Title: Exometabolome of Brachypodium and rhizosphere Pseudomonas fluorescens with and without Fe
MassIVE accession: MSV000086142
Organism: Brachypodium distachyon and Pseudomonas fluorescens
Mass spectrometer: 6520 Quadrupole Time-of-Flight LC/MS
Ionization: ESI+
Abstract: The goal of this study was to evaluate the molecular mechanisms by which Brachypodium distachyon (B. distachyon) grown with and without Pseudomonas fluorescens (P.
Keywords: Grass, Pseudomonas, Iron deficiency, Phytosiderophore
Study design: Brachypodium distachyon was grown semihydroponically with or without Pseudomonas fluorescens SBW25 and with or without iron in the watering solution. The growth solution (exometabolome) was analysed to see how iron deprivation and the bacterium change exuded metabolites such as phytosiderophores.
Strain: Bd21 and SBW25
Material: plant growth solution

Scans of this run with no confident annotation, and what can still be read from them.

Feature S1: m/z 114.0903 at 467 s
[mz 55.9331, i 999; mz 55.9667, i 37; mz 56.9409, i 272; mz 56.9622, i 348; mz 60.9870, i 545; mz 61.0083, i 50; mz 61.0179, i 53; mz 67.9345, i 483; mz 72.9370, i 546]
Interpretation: Likely inorganic or metal-containing ion.

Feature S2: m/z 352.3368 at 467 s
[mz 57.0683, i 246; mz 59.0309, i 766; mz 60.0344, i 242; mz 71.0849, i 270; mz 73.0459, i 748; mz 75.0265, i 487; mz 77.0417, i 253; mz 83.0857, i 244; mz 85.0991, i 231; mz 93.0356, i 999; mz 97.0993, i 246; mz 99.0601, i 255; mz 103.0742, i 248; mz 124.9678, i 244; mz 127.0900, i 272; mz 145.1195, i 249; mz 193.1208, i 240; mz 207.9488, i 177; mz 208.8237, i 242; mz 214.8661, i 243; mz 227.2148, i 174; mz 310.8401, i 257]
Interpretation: Fragments with one fitting formula: 97.0993 C7H13+, 83.0857 C6H11+, 71.0849 C5H11+.

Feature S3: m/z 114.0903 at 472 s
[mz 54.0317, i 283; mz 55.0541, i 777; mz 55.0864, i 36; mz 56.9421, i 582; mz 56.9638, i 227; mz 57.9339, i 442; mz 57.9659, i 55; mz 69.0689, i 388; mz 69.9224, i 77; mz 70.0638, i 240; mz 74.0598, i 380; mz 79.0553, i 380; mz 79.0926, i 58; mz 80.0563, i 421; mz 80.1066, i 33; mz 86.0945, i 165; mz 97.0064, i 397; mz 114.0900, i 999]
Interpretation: Likely formula C6H11NO ([M+H]+, ion C6H12NO+).

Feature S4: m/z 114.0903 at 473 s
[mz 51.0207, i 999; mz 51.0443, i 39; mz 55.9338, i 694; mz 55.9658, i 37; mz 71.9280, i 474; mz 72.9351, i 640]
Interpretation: Best ion formula, uncertain: C6H12NO+. Some main peaks are unassigned, so the spectrum may be mixed.

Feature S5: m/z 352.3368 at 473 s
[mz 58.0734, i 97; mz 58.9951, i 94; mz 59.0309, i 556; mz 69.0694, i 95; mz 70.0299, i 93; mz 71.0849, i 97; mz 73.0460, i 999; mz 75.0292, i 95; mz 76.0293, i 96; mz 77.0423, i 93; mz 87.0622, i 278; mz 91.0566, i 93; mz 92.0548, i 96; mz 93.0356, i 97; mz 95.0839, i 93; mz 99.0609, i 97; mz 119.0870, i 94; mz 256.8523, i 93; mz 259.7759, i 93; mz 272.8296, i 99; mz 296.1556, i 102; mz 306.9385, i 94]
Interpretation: Fragments with one fitting formula: 71.0849 C5H11+, 69.0694 C5H9+.

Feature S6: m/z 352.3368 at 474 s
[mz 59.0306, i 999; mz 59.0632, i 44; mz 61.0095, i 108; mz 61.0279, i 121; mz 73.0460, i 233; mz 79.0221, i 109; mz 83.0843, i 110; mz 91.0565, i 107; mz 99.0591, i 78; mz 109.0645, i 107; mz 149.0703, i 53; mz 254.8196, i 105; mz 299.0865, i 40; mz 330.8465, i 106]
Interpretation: Fragments with one fitting formula: 109.0645 C7H9O+, 83.0843 C6H11+, 61.0279 C2H5O2+.

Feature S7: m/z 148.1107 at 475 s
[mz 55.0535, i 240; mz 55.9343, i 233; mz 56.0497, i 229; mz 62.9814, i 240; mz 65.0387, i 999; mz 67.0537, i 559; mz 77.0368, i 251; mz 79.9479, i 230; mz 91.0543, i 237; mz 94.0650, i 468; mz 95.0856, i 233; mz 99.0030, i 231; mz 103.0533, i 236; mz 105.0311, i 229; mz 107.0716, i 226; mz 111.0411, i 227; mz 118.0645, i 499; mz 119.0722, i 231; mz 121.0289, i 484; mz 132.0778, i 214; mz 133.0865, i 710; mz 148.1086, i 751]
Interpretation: Mass differences fit C2H7N to 103.0533. Formula candidates: C10H14N+ (score 0.87, explains 64%). If C10H14N+: peaks explained: 118.0645 C8H8N+, 103.0533 C8H7+, 95.0856 C7H11+, 94.0650 C6H8N+, 91.0543 C7H7+, 67.0537 C5H7+, 65.0387 C5H5+, 56.0497 C3H6N+, 55.0535 C4H7+.

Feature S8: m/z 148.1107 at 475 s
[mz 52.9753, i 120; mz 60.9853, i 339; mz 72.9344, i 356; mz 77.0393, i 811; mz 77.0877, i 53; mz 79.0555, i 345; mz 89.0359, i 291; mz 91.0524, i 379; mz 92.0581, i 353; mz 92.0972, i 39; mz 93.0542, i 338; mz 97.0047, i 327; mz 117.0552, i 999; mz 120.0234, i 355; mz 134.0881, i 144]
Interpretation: Composition C10H14N+; not identified further. A better scan would help confirm this. Some main peaks are unassigned, so the spectrum may be mixed.

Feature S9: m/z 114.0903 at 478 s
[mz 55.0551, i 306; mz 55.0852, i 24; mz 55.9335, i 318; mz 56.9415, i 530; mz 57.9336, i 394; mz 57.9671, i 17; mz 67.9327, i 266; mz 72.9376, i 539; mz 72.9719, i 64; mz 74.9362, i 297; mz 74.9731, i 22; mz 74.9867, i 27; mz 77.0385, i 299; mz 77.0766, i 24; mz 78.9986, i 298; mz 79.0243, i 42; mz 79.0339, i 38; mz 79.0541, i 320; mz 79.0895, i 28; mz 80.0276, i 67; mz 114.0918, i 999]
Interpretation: Best ion formula, uncertain: C6H12NO+. Some main peaks are unassigned, so the spectrum may be mixed.

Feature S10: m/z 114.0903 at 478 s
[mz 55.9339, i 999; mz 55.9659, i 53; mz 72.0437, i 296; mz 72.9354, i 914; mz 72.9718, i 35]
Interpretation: Likely inorganic or metal-containing ion.

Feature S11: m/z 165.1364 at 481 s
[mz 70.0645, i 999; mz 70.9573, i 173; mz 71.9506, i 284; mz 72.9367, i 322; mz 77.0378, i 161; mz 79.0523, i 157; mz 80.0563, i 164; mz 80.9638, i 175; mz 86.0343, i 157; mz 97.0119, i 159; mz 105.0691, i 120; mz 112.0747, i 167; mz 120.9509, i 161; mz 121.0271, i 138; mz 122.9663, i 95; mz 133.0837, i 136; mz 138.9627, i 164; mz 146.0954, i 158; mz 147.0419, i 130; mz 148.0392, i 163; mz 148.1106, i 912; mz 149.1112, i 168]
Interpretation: Best ion formula, uncertain: C10H17N2+. The call may need more than this one scan. Some main peaks are unassigned, so the spectrum may be mixed.

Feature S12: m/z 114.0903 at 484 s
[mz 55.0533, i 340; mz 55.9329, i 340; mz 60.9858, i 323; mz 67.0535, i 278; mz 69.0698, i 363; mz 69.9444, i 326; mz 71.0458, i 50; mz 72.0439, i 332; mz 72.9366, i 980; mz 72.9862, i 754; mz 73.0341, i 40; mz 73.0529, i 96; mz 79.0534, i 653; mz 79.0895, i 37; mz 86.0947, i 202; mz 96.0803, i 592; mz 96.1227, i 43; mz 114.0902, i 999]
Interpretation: Likely formula C6H11NO ([M+H]+, ion C6H12NO+).
Fragment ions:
- 114.0902 precursor
- 96.0803 C6H10N+ (loss of H2O)
- 86.0947 C5H12N+ (loss of CO)
- 79.0534 C6H7+ (loss of H2O + NH3)
- 72.0439 C3H6NO+ (loss of C3H6)
- 69.0698 C5H9+ (loss of CH3NO)
- 67.0535 C5H7+ (loss of CH5NO)
- 55.0533 C4H7+ (loss of C2H5NO)
Possible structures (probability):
- 0.18 Caprolactam, OC1=NCCCCC1 as [M+H]+
- 0.06 2-aminohex-5-en-3-one, C=CCC(=O)C(C)N as [M+H]+
- 0.05 Leucine, CC(C)CC(N)C(=O)O as [M+H-H2O]+
- 0.71 none of these

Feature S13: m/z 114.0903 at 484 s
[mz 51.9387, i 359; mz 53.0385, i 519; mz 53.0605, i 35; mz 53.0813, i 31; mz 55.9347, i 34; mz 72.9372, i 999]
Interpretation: Best ion formula, uncertain: C6H12NO+. A better scan would help confirm this. Some main peaks are unassigned, so the spectrum may be mixed.

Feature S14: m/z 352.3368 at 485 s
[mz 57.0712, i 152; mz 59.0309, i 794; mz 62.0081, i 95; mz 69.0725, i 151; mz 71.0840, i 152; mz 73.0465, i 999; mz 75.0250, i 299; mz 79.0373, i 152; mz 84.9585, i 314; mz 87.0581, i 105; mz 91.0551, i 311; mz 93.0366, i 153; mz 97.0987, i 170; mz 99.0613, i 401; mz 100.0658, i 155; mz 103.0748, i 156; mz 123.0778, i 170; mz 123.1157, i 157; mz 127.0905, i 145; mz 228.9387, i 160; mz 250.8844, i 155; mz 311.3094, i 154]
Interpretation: Fragments with one fitting formula: 123.1157 C9H15+, 103.0748 C5H11O2+, 79.0373 C2H7O3+, 71.0840 C5H11+.

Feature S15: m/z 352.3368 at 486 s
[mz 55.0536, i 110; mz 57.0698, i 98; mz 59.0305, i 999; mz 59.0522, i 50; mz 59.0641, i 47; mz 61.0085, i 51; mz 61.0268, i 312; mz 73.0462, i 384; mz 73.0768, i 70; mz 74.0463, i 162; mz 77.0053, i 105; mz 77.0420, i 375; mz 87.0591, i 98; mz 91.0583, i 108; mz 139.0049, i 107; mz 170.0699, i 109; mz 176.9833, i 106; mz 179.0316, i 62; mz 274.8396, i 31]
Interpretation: Fragments with one fitting formula: 57.0698 C4H9+, 55.0536 C4H7+.

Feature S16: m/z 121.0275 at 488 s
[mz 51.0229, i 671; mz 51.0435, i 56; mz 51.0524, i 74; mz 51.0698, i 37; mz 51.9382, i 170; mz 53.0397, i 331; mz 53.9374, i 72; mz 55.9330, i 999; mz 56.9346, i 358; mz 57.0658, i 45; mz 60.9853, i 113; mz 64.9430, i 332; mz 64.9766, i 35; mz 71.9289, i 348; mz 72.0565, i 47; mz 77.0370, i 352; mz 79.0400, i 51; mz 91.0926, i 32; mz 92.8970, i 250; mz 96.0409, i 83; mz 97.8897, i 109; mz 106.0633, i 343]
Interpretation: Best ion formula, uncertain: C7H5O2+. Some main peaks are unassigned, so the spectrum may be mixed.

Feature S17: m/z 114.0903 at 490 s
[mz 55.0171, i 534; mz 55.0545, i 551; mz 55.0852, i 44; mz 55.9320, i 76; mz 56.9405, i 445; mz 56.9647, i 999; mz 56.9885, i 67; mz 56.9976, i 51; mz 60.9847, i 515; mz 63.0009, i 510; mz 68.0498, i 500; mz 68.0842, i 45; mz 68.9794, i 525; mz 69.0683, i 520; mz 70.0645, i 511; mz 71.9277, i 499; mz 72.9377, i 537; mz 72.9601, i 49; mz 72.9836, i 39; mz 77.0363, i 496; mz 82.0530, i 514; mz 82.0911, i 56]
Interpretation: Likely formula C6H11NO ([M+H]+, ion C6H12NO+). Some main peaks are unassigned, so the spectrum may be mixed.

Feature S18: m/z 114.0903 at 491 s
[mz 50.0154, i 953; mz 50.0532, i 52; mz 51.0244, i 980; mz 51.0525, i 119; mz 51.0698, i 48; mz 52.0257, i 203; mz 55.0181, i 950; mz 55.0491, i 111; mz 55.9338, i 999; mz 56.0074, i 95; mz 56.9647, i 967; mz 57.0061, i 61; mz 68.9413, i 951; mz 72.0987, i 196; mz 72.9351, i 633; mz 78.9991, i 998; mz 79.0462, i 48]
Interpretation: Best ion formula, uncertain: C6H12NO+. Some main peaks are unassigned, so the spectrum may be mixed.

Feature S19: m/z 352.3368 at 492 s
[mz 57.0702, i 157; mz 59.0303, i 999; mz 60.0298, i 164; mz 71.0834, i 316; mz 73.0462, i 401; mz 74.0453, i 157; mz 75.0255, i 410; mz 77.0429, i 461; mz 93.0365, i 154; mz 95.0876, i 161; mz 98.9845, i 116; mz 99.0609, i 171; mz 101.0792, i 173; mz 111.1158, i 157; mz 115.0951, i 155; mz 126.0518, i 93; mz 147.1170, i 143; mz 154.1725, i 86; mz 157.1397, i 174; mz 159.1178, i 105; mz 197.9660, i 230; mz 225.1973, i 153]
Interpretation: Fragments with one fitting formula: 111.1158 C8H15+, 57.0702 C4H9+.

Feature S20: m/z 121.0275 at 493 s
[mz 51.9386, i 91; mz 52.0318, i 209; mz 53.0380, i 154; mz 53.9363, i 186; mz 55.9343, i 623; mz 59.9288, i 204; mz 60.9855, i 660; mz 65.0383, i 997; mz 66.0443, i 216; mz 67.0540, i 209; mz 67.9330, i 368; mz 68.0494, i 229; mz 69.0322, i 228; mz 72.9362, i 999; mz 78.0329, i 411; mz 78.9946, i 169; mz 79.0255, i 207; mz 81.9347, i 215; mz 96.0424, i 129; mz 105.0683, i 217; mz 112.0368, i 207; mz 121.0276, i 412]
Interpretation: Best ion formula, uncertain: C7H5O2+. Some main peaks are unassigned, so the spectrum may be mixed.

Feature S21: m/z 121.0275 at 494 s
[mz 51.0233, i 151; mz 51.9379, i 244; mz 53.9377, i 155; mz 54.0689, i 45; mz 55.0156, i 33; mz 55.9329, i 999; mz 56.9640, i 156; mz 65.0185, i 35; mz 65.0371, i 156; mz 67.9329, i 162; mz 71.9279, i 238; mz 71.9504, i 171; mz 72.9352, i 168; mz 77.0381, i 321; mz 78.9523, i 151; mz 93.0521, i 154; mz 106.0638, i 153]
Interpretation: Composition C7H5O2+; not identified further. A better scan would help confirm this. Some main peaks are unassigned, so the spectrum may be mixed.

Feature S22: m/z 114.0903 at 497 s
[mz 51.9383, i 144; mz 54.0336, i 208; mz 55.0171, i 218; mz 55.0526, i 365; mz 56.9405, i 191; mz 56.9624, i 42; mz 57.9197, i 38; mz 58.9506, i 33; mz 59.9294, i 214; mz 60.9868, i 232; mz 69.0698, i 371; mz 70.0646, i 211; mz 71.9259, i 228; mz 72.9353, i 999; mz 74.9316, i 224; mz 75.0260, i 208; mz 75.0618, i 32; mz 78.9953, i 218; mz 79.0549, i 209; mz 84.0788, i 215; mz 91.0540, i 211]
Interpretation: Likely formula C6H11NO ([M+H]+, ion C6H12NO+). Some main peaks are unassigned, so the spectrum may be mixed.
